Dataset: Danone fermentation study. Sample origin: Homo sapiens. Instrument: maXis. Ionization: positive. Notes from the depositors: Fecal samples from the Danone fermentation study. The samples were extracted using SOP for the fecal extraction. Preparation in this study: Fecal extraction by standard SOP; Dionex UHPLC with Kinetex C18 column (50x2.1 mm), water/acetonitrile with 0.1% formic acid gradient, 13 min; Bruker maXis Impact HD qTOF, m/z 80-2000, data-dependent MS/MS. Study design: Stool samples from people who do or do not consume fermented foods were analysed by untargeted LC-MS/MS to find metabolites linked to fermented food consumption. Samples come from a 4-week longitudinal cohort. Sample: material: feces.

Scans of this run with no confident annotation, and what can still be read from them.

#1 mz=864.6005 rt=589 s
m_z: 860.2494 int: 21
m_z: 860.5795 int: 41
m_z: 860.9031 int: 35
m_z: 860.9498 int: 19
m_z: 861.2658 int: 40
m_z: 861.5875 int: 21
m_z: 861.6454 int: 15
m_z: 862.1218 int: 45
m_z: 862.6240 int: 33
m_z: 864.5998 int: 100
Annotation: No formula scored well. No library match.

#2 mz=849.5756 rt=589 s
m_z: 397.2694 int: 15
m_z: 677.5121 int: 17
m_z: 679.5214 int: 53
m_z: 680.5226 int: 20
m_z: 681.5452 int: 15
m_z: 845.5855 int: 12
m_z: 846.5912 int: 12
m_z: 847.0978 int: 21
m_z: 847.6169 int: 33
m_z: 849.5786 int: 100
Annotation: No formula scored well. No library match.

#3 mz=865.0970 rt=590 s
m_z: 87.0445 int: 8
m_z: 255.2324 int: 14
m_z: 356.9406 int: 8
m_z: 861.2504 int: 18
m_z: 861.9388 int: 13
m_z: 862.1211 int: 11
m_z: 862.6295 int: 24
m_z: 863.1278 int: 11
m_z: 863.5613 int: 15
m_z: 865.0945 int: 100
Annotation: Fragments with one fitting formula: 87.0445 C4H7O2+. No formula scored well. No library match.

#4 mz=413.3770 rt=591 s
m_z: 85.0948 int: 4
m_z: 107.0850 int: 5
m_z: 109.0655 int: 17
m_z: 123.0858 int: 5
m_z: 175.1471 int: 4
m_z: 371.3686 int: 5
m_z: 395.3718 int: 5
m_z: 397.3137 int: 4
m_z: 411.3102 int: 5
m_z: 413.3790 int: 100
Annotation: The ion is C29H49O+.

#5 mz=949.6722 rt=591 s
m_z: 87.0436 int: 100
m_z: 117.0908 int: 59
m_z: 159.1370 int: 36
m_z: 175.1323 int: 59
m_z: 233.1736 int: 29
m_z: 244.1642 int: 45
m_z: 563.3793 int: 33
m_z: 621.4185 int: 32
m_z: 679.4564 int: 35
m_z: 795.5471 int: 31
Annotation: Fragments with one fitting formula: 87.0436 C4H7O2+. No formula scored well. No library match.

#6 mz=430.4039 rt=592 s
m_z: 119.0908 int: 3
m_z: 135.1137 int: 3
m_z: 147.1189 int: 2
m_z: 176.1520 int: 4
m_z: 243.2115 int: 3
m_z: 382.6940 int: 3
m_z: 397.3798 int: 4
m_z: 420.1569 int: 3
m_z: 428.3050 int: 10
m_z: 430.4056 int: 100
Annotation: Best ion formula, uncertain: C29H52NO+. This scan alone may not settle the call.

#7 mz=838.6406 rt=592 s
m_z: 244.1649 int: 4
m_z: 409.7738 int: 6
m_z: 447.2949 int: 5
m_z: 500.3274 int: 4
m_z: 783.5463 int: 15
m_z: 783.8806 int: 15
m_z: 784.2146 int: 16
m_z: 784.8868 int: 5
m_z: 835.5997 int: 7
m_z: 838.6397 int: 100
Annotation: Best ion formula, uncertain: C46H89NNaO10+. Another ion of the same compound would help confirm this.

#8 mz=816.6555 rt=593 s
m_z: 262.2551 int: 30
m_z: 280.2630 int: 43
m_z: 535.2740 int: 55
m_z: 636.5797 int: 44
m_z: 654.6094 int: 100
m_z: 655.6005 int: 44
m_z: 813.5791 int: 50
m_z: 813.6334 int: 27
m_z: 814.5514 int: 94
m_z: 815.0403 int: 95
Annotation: Best ion formula, uncertain: C46H90NO10+.

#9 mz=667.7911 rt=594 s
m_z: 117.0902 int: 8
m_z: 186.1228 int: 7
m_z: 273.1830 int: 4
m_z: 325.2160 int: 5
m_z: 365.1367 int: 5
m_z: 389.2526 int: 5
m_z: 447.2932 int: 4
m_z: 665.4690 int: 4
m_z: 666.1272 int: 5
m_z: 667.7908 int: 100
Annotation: Likely inorganic or metal-containing ion. This scan alone may not settle the call. Confidence 0.78.

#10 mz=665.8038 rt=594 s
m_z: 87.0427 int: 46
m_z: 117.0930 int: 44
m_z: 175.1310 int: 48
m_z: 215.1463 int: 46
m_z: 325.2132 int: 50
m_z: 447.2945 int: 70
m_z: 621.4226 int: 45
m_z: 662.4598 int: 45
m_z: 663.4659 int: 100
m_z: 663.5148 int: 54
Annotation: Likely inorganic or metal-containing ion. This scan alone may not settle the call. Confidence 0.78.

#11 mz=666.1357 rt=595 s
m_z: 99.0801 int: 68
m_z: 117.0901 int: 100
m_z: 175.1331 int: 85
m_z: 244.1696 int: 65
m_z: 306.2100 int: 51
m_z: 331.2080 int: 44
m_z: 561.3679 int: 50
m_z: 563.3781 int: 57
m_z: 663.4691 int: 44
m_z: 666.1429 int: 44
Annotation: Best ion formula, uncertain: C21H30N7O14P2+. This scan alone may not settle the call.

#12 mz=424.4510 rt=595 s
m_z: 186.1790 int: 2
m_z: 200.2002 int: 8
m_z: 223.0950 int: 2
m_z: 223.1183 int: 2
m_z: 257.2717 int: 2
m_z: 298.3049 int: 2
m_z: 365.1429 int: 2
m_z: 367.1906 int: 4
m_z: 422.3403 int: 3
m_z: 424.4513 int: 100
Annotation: Best ion formula, uncertain: C28H58NO+.

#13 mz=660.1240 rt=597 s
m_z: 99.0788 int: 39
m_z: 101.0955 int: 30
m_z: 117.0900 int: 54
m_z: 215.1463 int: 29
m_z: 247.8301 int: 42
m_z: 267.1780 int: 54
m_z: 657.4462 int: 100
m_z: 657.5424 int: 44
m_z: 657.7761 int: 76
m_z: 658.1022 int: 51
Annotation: No formula scored well. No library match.

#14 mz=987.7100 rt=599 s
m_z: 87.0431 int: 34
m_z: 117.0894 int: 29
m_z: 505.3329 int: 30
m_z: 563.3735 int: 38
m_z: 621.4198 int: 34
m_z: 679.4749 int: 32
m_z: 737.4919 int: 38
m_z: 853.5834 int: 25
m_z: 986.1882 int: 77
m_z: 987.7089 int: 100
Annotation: Fragments with one fitting formula: 87.0431 C4H7O2+. No formula scored well. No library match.

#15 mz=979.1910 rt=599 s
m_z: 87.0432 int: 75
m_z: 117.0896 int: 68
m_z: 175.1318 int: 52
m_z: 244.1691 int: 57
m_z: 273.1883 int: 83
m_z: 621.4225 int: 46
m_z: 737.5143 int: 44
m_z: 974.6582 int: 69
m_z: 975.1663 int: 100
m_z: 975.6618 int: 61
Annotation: Fragments with one fitting formula: 87.0432 C4H7O2+. No formula scored well. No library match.

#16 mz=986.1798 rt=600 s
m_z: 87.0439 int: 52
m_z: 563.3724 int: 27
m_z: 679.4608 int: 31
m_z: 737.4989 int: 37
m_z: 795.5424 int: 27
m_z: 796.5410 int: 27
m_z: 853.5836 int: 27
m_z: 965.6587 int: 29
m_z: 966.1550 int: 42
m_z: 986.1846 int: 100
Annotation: Fragments with one fitting formula: 87.0439 C4H7O2+. No formula scored well. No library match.

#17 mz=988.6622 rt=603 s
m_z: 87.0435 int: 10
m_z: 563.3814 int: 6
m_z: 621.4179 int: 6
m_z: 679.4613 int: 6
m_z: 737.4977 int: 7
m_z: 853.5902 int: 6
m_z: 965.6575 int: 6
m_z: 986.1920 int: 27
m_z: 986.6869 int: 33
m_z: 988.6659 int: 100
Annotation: Fragments with one fitting formula: 87.0435 C4H7O2+. No formula scored well. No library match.

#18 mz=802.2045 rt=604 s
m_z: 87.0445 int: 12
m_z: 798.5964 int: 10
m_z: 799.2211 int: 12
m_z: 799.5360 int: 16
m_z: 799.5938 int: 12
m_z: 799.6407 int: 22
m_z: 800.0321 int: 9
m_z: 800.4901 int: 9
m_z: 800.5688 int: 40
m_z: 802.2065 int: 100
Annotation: Fragments with one fitting formula: 87.0445 C4H7O2+. No formula scored well. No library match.

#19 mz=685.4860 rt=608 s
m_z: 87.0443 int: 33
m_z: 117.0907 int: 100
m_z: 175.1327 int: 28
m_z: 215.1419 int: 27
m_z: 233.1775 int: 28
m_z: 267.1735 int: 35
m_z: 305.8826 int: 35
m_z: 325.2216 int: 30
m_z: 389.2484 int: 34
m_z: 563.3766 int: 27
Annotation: Fragments with one fitting formula: 87.0443 C4H7O2+. No formula scored well. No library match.

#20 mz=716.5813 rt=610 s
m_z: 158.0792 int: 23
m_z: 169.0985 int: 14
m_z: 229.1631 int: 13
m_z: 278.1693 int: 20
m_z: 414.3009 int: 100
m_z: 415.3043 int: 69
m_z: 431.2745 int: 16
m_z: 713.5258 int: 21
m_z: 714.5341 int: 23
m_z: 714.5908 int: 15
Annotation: The ion is C44H78NO6+.

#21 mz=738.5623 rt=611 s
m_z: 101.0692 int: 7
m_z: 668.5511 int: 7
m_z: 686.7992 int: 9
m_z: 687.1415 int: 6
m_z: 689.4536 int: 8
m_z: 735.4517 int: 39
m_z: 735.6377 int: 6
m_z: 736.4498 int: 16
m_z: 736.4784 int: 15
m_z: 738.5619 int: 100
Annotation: The ion is C44H77NNaO6+. Another ion of the same compound would help confirm this.

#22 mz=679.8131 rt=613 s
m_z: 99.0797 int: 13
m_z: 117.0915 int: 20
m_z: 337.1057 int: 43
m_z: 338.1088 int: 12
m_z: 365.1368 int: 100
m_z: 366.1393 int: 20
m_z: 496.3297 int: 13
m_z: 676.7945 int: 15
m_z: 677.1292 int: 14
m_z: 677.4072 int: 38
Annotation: Fragments with one fitting formula: 117.0915 C6H13O2+. No formula scored well. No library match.

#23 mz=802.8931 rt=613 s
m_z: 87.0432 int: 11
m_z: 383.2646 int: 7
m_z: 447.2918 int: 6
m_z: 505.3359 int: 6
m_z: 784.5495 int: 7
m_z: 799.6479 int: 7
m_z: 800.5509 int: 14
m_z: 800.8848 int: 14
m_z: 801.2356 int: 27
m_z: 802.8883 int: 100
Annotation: Fragments with one fitting formula: 87.0432 C4H7O2+. No formula scored well. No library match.

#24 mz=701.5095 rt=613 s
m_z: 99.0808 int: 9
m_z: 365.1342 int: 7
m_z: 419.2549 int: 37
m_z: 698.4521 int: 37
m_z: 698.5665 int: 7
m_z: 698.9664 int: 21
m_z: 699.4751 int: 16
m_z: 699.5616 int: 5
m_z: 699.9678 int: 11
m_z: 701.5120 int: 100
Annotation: Fragments with one fitting formula: 99.0808 C6H11O+. No formula scored well. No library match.

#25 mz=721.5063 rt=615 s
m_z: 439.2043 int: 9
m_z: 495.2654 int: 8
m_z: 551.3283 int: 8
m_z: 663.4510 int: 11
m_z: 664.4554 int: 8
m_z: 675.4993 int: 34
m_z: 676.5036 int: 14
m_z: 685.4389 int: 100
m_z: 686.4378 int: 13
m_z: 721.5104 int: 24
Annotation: Best ion formula, uncertain: C44H70N2O4P+. Another ion of the same compound would help confirm this. Much of the strong signal is not assigned to this ion.

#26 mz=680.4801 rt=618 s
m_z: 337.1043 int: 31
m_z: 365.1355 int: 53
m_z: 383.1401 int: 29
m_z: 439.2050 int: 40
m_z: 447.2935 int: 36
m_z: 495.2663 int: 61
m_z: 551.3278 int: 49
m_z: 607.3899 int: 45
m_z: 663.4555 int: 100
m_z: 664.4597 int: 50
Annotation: Best ion formula, uncertain: C42H67NO4P+. This scan alone may not settle the call. Confidence 0.86.
Peaks:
  m/z 663.4555 C42H64O4P+ (NH3 lost)
  m/z 607.3899 C38H56O4P+ (C4H11N lost)
  m/z 551.3278 C34H48O4P+
  m/z 495.2663 C30H40O4P+
  m/z 439.2050 C26H32O4P+
  m/z 383.1401 C22H24O4P+

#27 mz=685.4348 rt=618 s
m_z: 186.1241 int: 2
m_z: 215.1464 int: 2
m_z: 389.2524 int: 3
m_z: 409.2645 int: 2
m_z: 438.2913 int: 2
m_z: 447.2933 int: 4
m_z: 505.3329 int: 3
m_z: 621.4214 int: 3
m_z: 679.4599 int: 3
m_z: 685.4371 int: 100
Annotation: Best ion formula, uncertain: C42H63NaO4P+. Another ion of the same compound would help confirm this.

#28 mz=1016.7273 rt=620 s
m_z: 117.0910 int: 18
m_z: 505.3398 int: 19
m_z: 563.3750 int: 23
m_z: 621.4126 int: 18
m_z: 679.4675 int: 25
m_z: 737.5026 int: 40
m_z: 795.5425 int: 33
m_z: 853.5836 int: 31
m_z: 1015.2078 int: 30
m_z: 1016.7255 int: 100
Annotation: Fragments with one fitting formula: 117.0910 C6H13O2+. No formula scored well. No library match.

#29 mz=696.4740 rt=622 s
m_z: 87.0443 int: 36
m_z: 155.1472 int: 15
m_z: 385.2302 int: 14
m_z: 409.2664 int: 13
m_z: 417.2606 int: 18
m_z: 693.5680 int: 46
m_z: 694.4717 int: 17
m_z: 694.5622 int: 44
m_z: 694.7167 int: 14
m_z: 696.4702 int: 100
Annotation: Fragments with one fitting formula: 87.0443 C4H7O2+. No formula scored well. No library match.

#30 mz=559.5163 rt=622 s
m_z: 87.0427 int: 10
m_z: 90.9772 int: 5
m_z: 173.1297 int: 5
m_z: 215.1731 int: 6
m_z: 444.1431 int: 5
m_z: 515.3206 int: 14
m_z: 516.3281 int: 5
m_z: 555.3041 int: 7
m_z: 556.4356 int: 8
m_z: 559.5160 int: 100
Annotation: Best ion formula, uncertain: C34H68N2NaO2+. Another ion of the same compound would help confirm this.
